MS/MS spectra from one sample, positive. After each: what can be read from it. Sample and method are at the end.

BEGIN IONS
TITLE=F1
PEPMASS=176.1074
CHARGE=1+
176.1074 100 C11H14NO+ (precursor)
161.0835 12 C10H11NO+•
159.0813 14 C11H11O+
158.0968 8 C11H12N+
135.0810 13 C9H11O+
135.0034 2
132.0282 2
131.0860 30 C10H11+
131.0818 5
130.0655 2
128.9513 3
125.0028 3
119.0495 3
118.0868 2
117.0702 36 C9H9+
102.0551 93
91.0542 4
88.0216 8
56.0500 23 C3H6N+
END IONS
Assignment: Ion formula probably C11H14NO+. Estimated probability 0.83. tR 216 s.

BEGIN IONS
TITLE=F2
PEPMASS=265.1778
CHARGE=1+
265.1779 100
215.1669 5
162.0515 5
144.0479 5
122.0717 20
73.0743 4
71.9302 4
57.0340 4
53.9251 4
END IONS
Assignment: Fragments with one fitting formula: 122.0717 C6H8N3+, 57.0340 C3H5O+. tR 215 s.

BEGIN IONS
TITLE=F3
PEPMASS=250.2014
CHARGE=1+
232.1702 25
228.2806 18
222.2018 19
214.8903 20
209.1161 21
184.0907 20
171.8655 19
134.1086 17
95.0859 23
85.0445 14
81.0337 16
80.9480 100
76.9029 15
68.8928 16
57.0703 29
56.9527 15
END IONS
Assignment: Fragments with one fitting formula: 57.0703 C4H9+. tR 214 s.

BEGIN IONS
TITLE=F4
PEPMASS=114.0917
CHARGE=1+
114.0917 100 C6H12NO+ (precursor)
98.0603 4 C5H8NO+
97.0649 5 C6H9O+
96.0809 14 C6H10N+
96.0445 4
86.0601 7 C4H8NO+
80.0346 17
79.0544 4 C6H7+
74.0603 5 C3H8NO+
73.0764 3
73.0651 7 C4H9O+
72.0811 12 C4H10N+
72.0447 4 C3H6NO+
72.0282 8
71.0294 59
70.0655 12 C4H8N+
69.0702 15 C5H9+
69.0339 4 C4H5O+
68.0499 17 C4H6N+
67.0295 5
59.0609 3
55.0548 6 C4H7+
END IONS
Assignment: Ion C6H12NO+, likely [M+H]+ of C6H11NO; structure open. Estimated probability 0.76. tR 216 s.

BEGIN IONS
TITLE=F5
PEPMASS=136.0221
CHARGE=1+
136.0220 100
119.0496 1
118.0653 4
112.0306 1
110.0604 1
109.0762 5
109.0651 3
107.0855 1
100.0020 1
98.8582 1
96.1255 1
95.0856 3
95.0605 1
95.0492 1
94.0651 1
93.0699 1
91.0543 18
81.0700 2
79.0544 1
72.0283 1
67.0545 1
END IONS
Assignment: Ion formula probably C7H6NS+. The call may need more than this one scan. tR 212 s.

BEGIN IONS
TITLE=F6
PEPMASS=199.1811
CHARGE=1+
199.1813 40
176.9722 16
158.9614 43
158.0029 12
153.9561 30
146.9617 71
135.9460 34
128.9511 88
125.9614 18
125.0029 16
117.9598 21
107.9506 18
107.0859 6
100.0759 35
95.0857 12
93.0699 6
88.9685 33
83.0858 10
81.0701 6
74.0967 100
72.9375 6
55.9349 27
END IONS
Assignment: Ion formula probably C11H23N2O+. The call may need more than this one scan. Much of the strong signal is not assigned to this ion. tR 215 s.

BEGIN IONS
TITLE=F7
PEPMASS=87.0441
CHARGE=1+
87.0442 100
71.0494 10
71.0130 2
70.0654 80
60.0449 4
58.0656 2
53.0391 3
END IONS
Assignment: Fragments with one fitting formula: 71.0494 C4H7O+. tR 213 s.

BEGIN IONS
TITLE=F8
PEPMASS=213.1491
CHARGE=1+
213.1465 30 C12H21O3+ (precursor)
195.1388 37 C12H19O2+
177.1278 55 C12H17O+
172.9780 37
153.0914 42 C9H13O2+
149.9404 50
149.1329 33 C11H17+
141.0010 54
121.1015 36 C9H13+
119.0859 46 C9H11+
107.0857 34 C8H11+
95.0856 100 C7H11+
95.0492 72 C6H7O+
93.0700 31 C7H9+
88.0757 67
85.0649 45 C5H9O+
84.9599 33
81.0702 61 C6H9+
76.0396 30
69.0702 35 C5H9+
67.0546 34 C5H7+
57.0704 33 C4H9+
END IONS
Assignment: Ion C12H21O3+, likely [M+H]+ of C12H20O3; structure open. Estimated probability 0.86. tR 213 s.

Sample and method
Organism or sample type: Mus musculus
Instrument: Q Exactive
Material: blood plasma
Time: 10 weeks
Title: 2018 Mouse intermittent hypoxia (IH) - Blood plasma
